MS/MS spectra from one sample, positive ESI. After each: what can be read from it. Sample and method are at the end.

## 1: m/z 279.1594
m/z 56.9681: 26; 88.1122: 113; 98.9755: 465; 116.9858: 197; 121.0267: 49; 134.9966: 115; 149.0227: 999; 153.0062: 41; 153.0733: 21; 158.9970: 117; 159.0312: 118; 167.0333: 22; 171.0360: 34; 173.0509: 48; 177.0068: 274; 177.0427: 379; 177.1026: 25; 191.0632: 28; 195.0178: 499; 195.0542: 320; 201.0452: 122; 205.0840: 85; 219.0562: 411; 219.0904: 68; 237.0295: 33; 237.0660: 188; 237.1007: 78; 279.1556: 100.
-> Ion C16H23O4+, likely [M+H]+ of C16H22O4; structure open. Much of the strong signal is not assigned to this ion. Retention 530 s.

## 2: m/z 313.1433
m/z 59.0608: 21; 65.0403: 23; 84.0846: 20; 91.0551: 521 (C7H7+); 133.1011: 20; 149.0235: 999 (C8H5O3+ (loss of C11H16O)); 152.1102: 22; 173.0511: 49; 177.0421: 119; 191.0695: 30; 195.0188: 218; 195.0534: 75; 205.0854: 247 (C12H13O3+ (loss of C7H8O)); 209.0342: 38; 219.0606: 302; 222.1207: 24; 226.1571: 23; 237.0652: 153; 240.1346: 46; 253.1125: 28; 271.1646: 43; 271.1844: 65; 279.0934: 676; 279.1501: 29; 296.2711: 23; 313.1443: 205 (C19H21O4+ precursor).
-> Likely Benzyl butyl phthalate, CCCCOC(=O)c1ccccc1C(=O)OCc1ccccc1 or a close isomer (C19H20O4, [M+H]+). Retention 530 s.
Ranked candidates for C19H20O4 [M+H]+: Benzyl butyl phthalate, CCCCOC(=O)c1ccccc1C(=O)OCc1ccccc1 (27%); other (73%)

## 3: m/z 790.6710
m/z 88.1123: 117 (C5H14N+); 184.0725: 264 (C5H15NO4P+); 335.2201: 56 (C20H31O4+); 369.3518: 33; 649.6395: 60; 703.5606: 999 (C40H80O7P+ (loss of C5H13N)).
-> Tentatively the lipid PC O-37:0 (C45H92NO7P, [M+H]+). Retention 531 s.

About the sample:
Organism or sample type: Mus musculus
Study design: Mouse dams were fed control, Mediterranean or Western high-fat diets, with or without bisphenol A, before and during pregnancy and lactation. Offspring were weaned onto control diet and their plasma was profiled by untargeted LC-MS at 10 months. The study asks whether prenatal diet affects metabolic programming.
This injection: material: plasma; treatment: maternal Mediterranean diet plus BPA; time: 10 months
Data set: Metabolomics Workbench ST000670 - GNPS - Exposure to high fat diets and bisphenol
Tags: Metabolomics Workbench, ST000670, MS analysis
